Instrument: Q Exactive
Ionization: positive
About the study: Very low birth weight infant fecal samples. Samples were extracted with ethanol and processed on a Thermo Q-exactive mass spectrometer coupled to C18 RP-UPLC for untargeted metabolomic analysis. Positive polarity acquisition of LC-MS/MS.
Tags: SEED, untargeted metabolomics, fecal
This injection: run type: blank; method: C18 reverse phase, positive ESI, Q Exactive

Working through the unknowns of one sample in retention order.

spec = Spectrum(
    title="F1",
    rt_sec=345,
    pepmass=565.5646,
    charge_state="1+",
    peakList=[(57.0705, 4, "C4H9+"), (59.0496, 5, "C3H7O+"), (71.0859, 10, "C5H11+"), (85.1013, 4), (281.2950, 41, "C18H37N2+"), (282.2788, 100, "C18H36NO+"), (283.2825, 22), (299.3055, 24, "C18H39N2O+"), (300.3104, 4), (309.3266, 38, "C20H41N2+"), (310.3093, 91), (311.3132, 21), (327.3363, 26, "C20H43N2O+"), (565.5652, 11, "precursor")]
)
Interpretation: [M+H]+ of C36H72N2O2; probably N-[2-(hexadecanoylamino)ethyl]octadecanamide, CCCCCCCCCCCCCCCCCC(=O)NCCNC(=O)CCCCCCCCCCCCCCC or a near isomer. Class: Fatty Acyls. (p = 0.73).
Chance of each structure for C36H72N2O2 [M+H]+: N-[2-(hexadecanoylamino)ethyl]octadecanamide, CCCCCCCCCCCCCCCCCC(=O)NCCNC(=O)CCCCCCCCCCCCCCC, p=0.73 | something else, p=0.27

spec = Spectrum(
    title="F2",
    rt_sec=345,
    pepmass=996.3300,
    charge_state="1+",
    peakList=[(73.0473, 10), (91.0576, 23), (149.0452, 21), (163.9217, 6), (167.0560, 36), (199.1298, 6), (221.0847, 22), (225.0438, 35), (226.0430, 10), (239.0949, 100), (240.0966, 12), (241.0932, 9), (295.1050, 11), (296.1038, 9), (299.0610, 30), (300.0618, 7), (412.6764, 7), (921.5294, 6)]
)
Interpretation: Reads as siloxane background ion. (p = 0.95)

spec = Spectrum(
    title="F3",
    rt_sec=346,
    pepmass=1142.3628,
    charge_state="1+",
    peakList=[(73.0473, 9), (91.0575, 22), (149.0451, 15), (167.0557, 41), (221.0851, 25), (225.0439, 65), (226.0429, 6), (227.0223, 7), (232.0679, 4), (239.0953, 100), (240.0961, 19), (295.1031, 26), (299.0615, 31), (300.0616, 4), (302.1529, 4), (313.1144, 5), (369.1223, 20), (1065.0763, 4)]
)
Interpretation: Reads as siloxane background ion. (p = 0.95)

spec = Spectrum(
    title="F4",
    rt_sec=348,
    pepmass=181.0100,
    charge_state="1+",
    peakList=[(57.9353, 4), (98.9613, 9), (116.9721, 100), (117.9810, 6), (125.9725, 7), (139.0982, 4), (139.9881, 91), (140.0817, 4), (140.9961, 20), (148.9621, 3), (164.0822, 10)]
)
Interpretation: Reads as inorganic or metal-containing ion. This scan alone may not settle the call. (p = 0.78)

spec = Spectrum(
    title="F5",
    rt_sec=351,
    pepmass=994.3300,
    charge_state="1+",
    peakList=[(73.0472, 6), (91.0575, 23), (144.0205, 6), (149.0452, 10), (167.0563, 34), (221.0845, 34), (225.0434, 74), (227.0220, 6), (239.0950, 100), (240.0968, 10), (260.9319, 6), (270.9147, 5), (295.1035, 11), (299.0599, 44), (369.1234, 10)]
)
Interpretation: Reads as siloxane background ion. (p = 0.95)

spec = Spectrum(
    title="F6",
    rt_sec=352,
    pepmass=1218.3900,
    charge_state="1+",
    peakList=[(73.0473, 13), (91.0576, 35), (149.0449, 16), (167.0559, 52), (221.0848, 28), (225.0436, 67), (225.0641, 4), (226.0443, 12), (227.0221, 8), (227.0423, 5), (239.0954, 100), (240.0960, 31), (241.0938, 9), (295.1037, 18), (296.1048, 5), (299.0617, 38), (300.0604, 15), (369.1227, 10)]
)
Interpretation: Reads as siloxane background ion. (p = 0.95)

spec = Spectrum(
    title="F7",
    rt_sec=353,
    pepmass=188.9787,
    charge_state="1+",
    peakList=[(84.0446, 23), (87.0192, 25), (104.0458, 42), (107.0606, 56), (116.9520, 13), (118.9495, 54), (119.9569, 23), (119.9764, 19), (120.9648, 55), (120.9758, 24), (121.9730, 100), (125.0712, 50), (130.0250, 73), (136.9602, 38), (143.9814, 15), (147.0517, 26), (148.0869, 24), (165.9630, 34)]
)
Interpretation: Reads as inorganic or metal-containing ion. This scan alone may not settle the call. (p = 0.78)

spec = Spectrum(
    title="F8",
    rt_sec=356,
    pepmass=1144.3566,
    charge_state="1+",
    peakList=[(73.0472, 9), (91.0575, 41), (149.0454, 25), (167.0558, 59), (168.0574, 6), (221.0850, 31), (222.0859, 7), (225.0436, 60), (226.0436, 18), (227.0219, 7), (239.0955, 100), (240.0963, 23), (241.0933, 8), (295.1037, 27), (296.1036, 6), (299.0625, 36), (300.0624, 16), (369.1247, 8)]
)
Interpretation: Reads as siloxane background ion. (p = 0.95)

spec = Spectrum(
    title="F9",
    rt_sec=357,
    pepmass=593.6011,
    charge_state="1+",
    peakList=[(59.0498, 5, "C3H7O+"), (87.9989, 5), (118.9774, 4), (228.8983, 4), (309.3271, 38, "C20H41N2+"), (309.3570, 5), (310.3101, 100, "C20H40NO+"), (311.3138, 24), (327.3373, 18, "C20H43N2O+"), (328.3362, 5)]
)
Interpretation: [M+H]+ of C38H76N2O2; probably CCCCCCCCCCCCCCCCCC(=O)NCCNC(=O)CCCCCCCCCCCCCCCCC or a near isomer. Class: Fatty Acyls. (p = 0.75).
Chance of each structure for C38H76N2O2 [M+H]+: CCCCCCCCCCCCCCCCCC(=O)NCCNC(=O)CCCCCCCCCCCCCCCCC, p=0.75 | something else, p=0.25

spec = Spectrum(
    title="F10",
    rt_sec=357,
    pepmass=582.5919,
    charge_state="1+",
    peakList=[(59.0497, 3), (65.8864, 3), (198.1881, 3), (281.2953, 26, "C18H37N2+"), (282.2785, 100, "C18H36NO+"), (283.2834, 7), (299.3052, 31, "C18H39N2O+"), (300.3079, 3), (375.4189, 3), (537.5386, 17, "C34H69N2O2+ loss of C2H7N"), (538.5391, 7)]
)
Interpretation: C36H76N3O2+; most likely C36H72N2O2 as [M+NH4]+. No structure assigned. (p = 0.83).
Chance of each structure for C36H72N2O2 [M+NH4]+: N-[2-(hexadecanoylamino)ethyl]octadecanamide, CCCCCCCCCCCCCCCCCC(=O)NCCNC(=O)CCCCCCCCCCCCCCC, p=0.62 | something else, p=0.38

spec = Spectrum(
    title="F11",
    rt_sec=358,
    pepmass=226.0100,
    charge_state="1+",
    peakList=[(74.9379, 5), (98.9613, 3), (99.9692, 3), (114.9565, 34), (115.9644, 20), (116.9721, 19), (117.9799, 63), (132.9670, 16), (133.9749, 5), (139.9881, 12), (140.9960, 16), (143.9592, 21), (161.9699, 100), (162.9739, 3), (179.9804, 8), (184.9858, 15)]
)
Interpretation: Reads as inorganic or metal-containing ion. (p = 0.80)

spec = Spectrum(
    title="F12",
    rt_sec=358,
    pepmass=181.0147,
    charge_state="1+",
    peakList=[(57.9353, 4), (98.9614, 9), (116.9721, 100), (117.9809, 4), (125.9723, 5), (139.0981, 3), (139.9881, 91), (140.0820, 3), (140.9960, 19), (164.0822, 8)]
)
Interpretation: Reads as inorganic or metal-containing ion. (p = 0.80)

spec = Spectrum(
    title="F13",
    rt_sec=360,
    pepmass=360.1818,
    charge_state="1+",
    peakList=[(105.0337, 37, "C7H5O+"), (163.0757, 100, "C10H11O2+ loss of C10H15NO3"), (164.0791, 10)]
)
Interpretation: Tentatively Di(propylene glycol) dibenzoate, CC(COCC(C)OC(=O)c1ccccc1)OC(=O)c1ccccc1 (C20H22O5, [M+NH4]+). Class: Benzene and substituted derivatives. (p = 0.63).
Chance of each structure for C20H22O5 [M+NH4]+: Di(propylene glycol) dibenzoate, CC(COCC(C)OC(=O)c1ccccc1)OC(=O)c1ccccc1, p=0.63 | 2-(2-benzoyloxypropoxy)propyl benzoate, CC(COC(=O)c1ccccc1)OCC(C)OC(=O)c1ccccc1, p=0.14 | 2-(1-benzoyloxypropan-2-yloxy)propyl benzoate, CC(COC(=O)c1ccccc1)OC(C)COC(=O)c1ccccc1, p=0.06 | 3-(3-benzoyloxypropoxy)propyl benzoate, O=C(OCCCOCCCOC(=O)c1ccccc1)c1ccccc1, p=0.04 | something else, p=0.13

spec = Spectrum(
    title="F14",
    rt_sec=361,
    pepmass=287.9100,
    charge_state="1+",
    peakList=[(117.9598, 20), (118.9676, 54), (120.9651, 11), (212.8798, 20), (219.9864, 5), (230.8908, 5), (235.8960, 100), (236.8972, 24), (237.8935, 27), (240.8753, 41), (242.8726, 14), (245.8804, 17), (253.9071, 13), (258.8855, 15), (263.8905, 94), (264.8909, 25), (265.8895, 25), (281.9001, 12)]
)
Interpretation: Reads as inorganic or metal-containing ion. (p = 0.80)

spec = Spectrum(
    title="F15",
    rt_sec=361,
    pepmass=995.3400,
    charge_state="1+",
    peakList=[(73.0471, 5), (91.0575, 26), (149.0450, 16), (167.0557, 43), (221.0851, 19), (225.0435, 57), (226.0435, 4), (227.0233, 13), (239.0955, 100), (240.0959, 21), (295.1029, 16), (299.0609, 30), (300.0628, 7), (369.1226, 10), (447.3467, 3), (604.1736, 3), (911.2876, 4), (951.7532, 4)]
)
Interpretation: Reads as siloxane background ion. (p = 0.95)

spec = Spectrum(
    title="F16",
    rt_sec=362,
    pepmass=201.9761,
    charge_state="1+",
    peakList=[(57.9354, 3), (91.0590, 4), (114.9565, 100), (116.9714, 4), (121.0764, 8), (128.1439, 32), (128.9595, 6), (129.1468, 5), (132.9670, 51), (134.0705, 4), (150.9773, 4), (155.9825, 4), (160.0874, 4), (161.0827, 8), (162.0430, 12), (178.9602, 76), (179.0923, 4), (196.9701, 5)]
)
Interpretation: Reads as inorganic or metal-containing ion. (p = 0.80)

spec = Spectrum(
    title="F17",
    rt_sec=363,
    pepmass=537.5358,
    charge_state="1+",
    peakList=[(281.2951, 33, "C18H37N2+"), (282.2786, 100, "C18H36NO+"), (283.2827, 18), (299.3053, 28, "C18H39N2O+"), (300.3091, 4), (537.5354, 5, "precursor")]
)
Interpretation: Tentatively N-[2-(hexadecanoylamino)ethyl]hexadecanamide, CCCCCCCCCCCCCCCC(=O)NCCNC(=O)CCCCCCCCCCCCCCC or a related isomer (C34H68N2O2, [M+H]+). Class: Fatty Acyls. (p = 0.68).
Chance of each structure for C34H68N2O2 [M+H]+: N-[2-(hexadecanoylamino)ethyl]hexadecanamide, CCCCCCCCCCCCCCCC(=O)NCCNC(=O)CCCCCCCCCCCCCCC, p=0.68 | something else, p=0.32

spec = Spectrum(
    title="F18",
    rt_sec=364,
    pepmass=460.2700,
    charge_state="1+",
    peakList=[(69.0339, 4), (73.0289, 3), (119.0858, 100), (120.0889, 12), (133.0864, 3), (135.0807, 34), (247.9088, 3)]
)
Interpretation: Small ions: 135.0807 C9H11O+, 119.0858 C9H11+. Formula: undetermined. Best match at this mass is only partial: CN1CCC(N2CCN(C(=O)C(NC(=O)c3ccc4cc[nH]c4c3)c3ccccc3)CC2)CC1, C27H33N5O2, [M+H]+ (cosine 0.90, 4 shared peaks).

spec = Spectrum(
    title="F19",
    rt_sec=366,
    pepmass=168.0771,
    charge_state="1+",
    peakList=[(59.0609, 6, "C2H7N2+ loss of C5H3NO2"), (85.0399, 41, "C3H5N2O+ loss of C4H5NO"), (89.0600, 6), (102.9565, 8), (116.9722, 6), (124.0872, 10, "C6H10N3+ loss of CO2"), (125.0713, 7, "C6H9N2O+ loss of HNCO"), (125.0823, 39), (125.0906, 7), (125.9724, 12), (126.0664, 57, "C5H8N3O+ loss of C2H2O"), (126.0767, 7), (127.0503, 10, "C5H7N2O2+ loss of C2H3N"), (127.0614, 14), (127.9679, 7), (150.0664, 100, "C7H8N3O+ loss of H2O"), (151.0706, 8), (168.0770, 90, "precursor")]
)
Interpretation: C7H10N3O2+; most likely C7H9N3O2 as [M+H]+. No structure assigned. (p = 0.86)

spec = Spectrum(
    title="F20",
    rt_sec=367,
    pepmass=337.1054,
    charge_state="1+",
    peakList=[(50.0163, 4), (57.0341, 5, "C3H5O+"), (57.0705, 5, "C4H9+"), (71.0861, 10, "C5H11+"), (73.0292, 6, "C3H5O2+"), (77.9462, 5), (89.0598, 11), (94.9897, 5), (101.0603, 5, "C5H9O2+"), (151.0964, 5), (296.1504, 26), (337.1042, 100, "precursor")]
)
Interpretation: Best ion formula, uncertain: C18H18NaO5+. This scan alone may not settle the call. (p = 0.77)

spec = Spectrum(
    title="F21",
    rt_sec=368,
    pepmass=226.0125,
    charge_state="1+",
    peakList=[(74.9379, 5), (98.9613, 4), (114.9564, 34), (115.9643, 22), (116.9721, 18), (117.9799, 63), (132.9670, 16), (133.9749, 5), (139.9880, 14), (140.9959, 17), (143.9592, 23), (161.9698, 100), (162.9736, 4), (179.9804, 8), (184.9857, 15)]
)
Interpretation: Reads as inorganic or metal-containing ion. (p = 0.80)

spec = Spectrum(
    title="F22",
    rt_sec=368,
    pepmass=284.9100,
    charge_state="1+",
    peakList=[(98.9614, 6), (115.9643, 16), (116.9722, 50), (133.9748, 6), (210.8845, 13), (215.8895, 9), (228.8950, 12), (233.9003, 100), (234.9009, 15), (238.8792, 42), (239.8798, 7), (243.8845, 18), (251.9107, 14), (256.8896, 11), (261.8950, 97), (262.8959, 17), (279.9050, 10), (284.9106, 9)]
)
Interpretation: Reads as inorganic or metal-containing ion. (p = 0.80)

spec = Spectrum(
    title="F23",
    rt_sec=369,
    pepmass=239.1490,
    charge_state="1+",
    peakList=[(73.0288, 59, "C3H5O2+ loss of C7H18O4"), (87.0443, 7, "C4H7O2+ loss of C6H16O4"), (89.0599, 100, "C4H9O2+ (piece *CCOCCO)"), (91.0544, 4, "C7H7+ loss of C3H16O6"), (103.0749, 4), (120.9663, 3), (123.0804, 4), (131.9952, 4), (133.0863, 42, "C6H13O3+ (piece *CCOCCOCCO)"), (136.0863, 3), (175.0969, 5, "C8H15O4+ loss of C2H8O2"), (175.9856, 4), (177.1125, 5, "C8H17O4+ (piece *CCOCCOCCOCCO)"), (195.1232, 47, "C8H19O5+ loss of C2H4O"), (223.1173, 6, "C9H19O6+ loss of CH4")]
)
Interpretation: [M+H]+ of C10H22O6, probably pentaethylene glycol, OCCOCCOCCOCCOCCO. Class: Organooxygen compounds. (p = 0.87).
Chance of each structure for C10H22O6 [M+H]+: pentaethylene glycol, OCCOCCOCCOCCOCCO, p=0.87 | something else, p=0.13

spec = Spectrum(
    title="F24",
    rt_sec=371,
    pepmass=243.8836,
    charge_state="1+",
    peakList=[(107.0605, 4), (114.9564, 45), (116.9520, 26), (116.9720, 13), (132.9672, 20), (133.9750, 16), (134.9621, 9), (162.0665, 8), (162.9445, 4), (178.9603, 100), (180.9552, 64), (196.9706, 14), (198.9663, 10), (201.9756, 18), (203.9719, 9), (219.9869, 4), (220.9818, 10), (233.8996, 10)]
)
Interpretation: Reads as inorganic or metal-containing ion. (p = 0.80)

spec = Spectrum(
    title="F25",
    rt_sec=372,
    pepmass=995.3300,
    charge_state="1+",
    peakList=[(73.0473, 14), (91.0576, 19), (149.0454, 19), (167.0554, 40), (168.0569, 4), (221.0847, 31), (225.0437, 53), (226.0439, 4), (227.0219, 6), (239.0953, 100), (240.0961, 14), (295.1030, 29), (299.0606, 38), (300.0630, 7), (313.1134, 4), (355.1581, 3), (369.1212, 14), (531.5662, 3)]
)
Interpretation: Reads as siloxane background ion. (p = 0.95)
